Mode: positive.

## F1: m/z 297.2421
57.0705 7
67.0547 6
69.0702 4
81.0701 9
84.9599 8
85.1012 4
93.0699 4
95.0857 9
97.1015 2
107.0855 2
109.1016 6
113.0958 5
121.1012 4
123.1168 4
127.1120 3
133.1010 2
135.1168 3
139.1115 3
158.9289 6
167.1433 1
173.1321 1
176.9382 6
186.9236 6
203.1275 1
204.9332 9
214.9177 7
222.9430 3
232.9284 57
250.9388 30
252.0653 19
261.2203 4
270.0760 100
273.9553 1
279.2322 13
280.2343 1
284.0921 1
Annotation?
The ion is C18H33O3+. Much of the strong signal is not assigned to this ion. Retention 265 s.

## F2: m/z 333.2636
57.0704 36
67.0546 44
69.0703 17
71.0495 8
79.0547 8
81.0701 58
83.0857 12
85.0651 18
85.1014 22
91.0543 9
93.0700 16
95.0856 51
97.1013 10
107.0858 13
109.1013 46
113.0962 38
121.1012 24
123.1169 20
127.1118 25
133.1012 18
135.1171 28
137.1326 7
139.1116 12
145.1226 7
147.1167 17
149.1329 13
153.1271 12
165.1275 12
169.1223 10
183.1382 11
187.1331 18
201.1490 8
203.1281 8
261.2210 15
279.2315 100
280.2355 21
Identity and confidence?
C18H37O5+; most likely C18H36O5 as [M+H]+. No structure assigned. Class: Fatty Acyls. (p = 0.98). Retention 264 s.
Peak assignments: 279.2315 C18H31O2+ (loss of 3 H2O); 261.2210 C18H29O+ (loss of H8O4); 203.1281 C10H19O4+ (loss of C8H18O); 201.1490 C11H21O3+ (loss of C7H16O2); 187.1331 C10H19O3+ (loss of C8H18O2); 183.1382 C11H19O2+ (loss of C7H18O3); 169.1223 C10H17O2+ (loss of C8H20O3); 165.1275 C11H17O+ (loss of C7H20O4); 153.1271 C10H17O+ (loss of C8H20O4); 149.1329 C11H17+ (loss of C7H20O5); 147.1167 C11H15+ (loss of C7H22O5); 145.1226 C8H17O2+ (loss of C10H20O3); 139.1116 C9H15O+ (loss of C9H22O4); 137.1326 C10H17+ (loss of C8H20O5); 135.1171 C10H15+ (loss of C8H22O5); 133.1012 C10H13+; 127.1118 C8H15O+; 123.1169 C9H15+; 121.1012 C9H13+; 113.0962 C7H13O+; 109.1013 C8H13+; 107.0858 C8H11+; 97.1013 C7H13+; 95.0856 C7H11+; 93.0700 C7H9+; 91.0543 C7H7+; 85.1014 C6H13+; 85.0651 C5H9O+; 83.0857 C6H11+; 81.0701 C6H9+; 79.0547 C6H7+; 71.0495 C4H7O+; 69.0703 C5H9+; 67.0546 C5H7+; 57.0704 C4H9+
Chance of each structure for C18H36O5 [M+H]+: 9% 9,11,12-trihydroxyoctadecanoic acid, CCCCCCC(O)C(O)CC(O)CCCCCCCC(=O)O; 6% 10,11,12-trihydroxyoctadecanoic acid, CCCCCCC(O)C(O)C(O)CCCCCCCCC(=O)O; 5% 9,10,12-trihydroxyoctadecanoic acid, CCCCCCC(O)CC(O)C(O)CCCCCCCC(=O)O; 80% none of these

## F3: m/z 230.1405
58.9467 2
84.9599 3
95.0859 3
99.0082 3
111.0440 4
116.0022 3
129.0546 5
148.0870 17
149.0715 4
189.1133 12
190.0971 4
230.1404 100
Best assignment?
Tentative composition C12H16N5+. (p = 0.61). Retention 267 s.
Peak assignments: 230.1404 C12H16N5+ (precursor); 189.1133 C10H13N4+ (loss of C2H3N); 148.0870 C8H10N3+ (loss of C4H6N2); 95.0859 C7H11+ (loss of C5H5N5)

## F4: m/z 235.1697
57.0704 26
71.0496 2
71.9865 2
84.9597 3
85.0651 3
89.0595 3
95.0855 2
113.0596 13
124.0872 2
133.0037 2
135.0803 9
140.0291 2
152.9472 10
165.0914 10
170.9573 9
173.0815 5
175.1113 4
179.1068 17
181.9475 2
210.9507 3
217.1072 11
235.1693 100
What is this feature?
[M+H]+ of C15H22O2, probably 3,5-Ditert-butyl-4-hydroxybenzaldehyde, CC(C)(C)c1cc(C=O)cc(C(C)(C)C)c1O. (p = 0.73). Retention 262 s.
Peak assignments: 235.1693 C15H23O2+ (precursor); 179.1068 C11H15O2+ (piece *c1cc(C=O)cc(C(C)(C)C)c1O); 175.1113 C12H15O+ (loss of C3H8O); 165.0914 C10H13O2+ (loss of C5H10); 135.0803 C9H11O+ (loss of C6H12O); 113.0596 C6H9O2+ (loss of C9H14); 95.0855 C7H11+ (loss of C8H12O2); 85.0651 C5H9O+ (loss of C10H14O); 71.0496 C4H7O+ (loss of C11H16O); 57.0704 C4H9+ (piece *C(C)(C)C)
Chance of each structure for C15H22O2 [M+H]+: 73% 3,5-Ditert-butyl-4-hydroxybenzaldehyde, CC(C)(C)c1cc(C=O)cc(C(C)(C)C)c1O; 10% 3,5-Di-tert-butylsalicylaldehyde, CC(C)(C)c1cc(C=O)c(O)c(C(C)(C)C)c1; 17% none of these

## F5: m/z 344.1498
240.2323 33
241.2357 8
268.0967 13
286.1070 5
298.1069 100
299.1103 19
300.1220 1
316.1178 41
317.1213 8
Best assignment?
C19H22NO5+; most likely C19H21NO5 as [M+H]+. No structure assigned. (p = 0.87). Retention 255 s.
Peak assignments: 316.1178 C17H18NO5+ (loss of C2H4); 298.1069 C17H16NO4+ (loss of C2H6O); 286.1070 C16H16NO4+ (loss of C3H6O); 268.0967 C16H14NO3+ (loss of C3H8O2)

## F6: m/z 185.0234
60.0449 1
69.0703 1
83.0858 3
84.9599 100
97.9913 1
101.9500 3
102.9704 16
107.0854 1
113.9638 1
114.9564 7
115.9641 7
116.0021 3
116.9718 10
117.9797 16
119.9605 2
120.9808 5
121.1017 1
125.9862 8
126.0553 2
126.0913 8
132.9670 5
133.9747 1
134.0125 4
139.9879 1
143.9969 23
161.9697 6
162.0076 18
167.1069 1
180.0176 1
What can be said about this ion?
Likely inorganic or metal-containing ion. (p = 0.80). Retention 260 s.

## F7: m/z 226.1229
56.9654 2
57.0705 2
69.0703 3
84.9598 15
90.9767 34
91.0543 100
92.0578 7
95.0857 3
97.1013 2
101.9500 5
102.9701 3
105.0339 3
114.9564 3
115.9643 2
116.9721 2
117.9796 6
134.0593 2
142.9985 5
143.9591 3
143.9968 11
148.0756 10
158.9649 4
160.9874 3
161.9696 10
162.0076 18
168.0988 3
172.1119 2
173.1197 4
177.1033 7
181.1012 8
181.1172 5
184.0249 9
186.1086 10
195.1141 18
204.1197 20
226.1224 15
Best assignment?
C15H16NO+; most likely C15H15NO as [M+H]+. No structure assigned. Much of the strong signal is not assigned to this ion. Retention 264 s.

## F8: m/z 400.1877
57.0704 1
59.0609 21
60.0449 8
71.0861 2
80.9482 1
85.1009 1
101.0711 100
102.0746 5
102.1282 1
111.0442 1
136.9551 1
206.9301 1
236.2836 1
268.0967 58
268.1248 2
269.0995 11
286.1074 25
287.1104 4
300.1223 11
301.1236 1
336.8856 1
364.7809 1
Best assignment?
Formula candidates: C21H26N3O5+ 0.51. The first would be C21H25N3O5 as [M+H]+. Assuming C21H26N3O5+: assigned ions: 300.1223 C17H18NO4+, 286.1074 C16H16NO4+, 268.0967 C16H14NO3+, 101.0711 C4H9N2O+, 60.0449 C2H6NO+, 59.0609 C2H7N2+. Retention 257 s.

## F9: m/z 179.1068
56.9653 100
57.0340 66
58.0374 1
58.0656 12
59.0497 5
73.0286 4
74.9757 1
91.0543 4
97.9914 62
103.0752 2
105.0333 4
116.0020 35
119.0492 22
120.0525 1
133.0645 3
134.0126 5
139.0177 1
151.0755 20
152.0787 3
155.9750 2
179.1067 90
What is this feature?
The ion is C11H15O2+. This scan alone may not settle the call. Retention 266 s.

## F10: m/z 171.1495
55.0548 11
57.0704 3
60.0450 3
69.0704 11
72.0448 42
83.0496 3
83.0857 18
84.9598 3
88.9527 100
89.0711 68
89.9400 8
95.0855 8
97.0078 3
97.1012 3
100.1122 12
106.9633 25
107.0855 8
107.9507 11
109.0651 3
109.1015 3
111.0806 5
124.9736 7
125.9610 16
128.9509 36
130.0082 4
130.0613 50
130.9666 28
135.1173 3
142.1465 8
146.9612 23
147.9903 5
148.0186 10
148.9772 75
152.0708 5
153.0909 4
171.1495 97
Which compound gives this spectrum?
C9H19N2O+; most likely C9H18N2O as [M+H]+. No structure assigned. Much of the strong signal is not assigned to this ion. Retention 255 s.

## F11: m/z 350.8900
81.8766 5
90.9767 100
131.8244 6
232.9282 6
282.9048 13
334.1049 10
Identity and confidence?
Likely inorganic or metal-containing ion. This scan alone may not settle the call. (p = 0.75). Retention 268 s.

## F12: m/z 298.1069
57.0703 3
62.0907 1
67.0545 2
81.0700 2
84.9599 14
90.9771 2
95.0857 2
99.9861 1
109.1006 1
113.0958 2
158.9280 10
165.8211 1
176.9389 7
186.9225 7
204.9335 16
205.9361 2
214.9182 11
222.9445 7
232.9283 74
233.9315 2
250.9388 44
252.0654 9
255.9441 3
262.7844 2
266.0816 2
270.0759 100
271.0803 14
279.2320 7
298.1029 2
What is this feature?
C17H16NO4+; most likely C17H15NO4 as [M+H]+. No structure assigned. Much of the strong signal is not assigned to this ion. Retention 266 s.

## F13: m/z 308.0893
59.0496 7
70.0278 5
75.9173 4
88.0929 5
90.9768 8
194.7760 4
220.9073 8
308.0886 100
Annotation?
The ion is C16H15NNaO4+. This ion alone may not settle the call. Retention 253 s.

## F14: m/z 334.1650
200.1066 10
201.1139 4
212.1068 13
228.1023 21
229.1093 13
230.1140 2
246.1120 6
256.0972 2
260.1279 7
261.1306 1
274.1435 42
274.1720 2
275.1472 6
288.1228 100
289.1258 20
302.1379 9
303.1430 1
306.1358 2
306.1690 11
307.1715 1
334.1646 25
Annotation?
C18H24NO5+; most likely C18H23NO5 as [M+H]+. No structure assigned. (p = 0.87). Retention 253 s.
Peak assignments: 334.1646 C18H24NO5+ (precursor); 306.1690 C17H24NO4+ (loss of CO); 302.1379 C17H20NO4+ (loss of CH4O); 288.1228 C16H18NO4+ (loss of C2H6O); 274.1435 C16H20NO3+ (loss of C2H4O2); 260.1279 C15H18NO3+ (loss of C3H6O2); 246.1120 C14H16NO3+ (loss of C4H8O2); 228.1023 C14H14NO2+ (loss of C4H10O3); 212.1068 C14H14NO+ (loss of C4H10O4); 200.1066 C13H14NO+ (loss of C5H10O4)

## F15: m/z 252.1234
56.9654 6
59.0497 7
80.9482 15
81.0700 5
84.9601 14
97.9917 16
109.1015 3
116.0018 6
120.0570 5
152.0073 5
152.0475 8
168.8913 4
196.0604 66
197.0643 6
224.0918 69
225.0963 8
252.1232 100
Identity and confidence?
Tentatively CCOC(=O)c1cc(C(=O)OCC)c(C)nc1C (C13H17NO4, [M+H]+). (p = 0.65). Retention 264 s.
Peak assignments: 252.1232 C13H18NO4+ (precursor); 224.0918 C11H14NO4+ (loss of C2H4); 196.0604 C9H10NO4+ (loss of C4H8); 109.1015 C8H13+ (loss of C5H5NO4); 81.0700 C6H9+ (loss of C7H9NO4); 59.0497 C3H7O+ (loss of C10H11NO3)
Chance of each structure for C13H17NO4 [M+H]+: 65% CCOC(=O)c1cc(C(=O)OCC)c(C)nc1C; 35% none of these

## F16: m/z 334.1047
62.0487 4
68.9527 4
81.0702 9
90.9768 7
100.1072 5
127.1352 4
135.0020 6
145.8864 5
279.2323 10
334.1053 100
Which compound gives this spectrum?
The ion is C18H17NNaO4+. This ion alone may not settle the call. Retention 269 s.

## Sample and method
Acquired on: Q Exactive
Run details: run type: standard; material: sulfa drug standard mix (sulfamethazine, sulfamethizole, sulfachloropyridazine, amitriptyline, coumarin 314)
Study: ONR RatStudy
MassIVE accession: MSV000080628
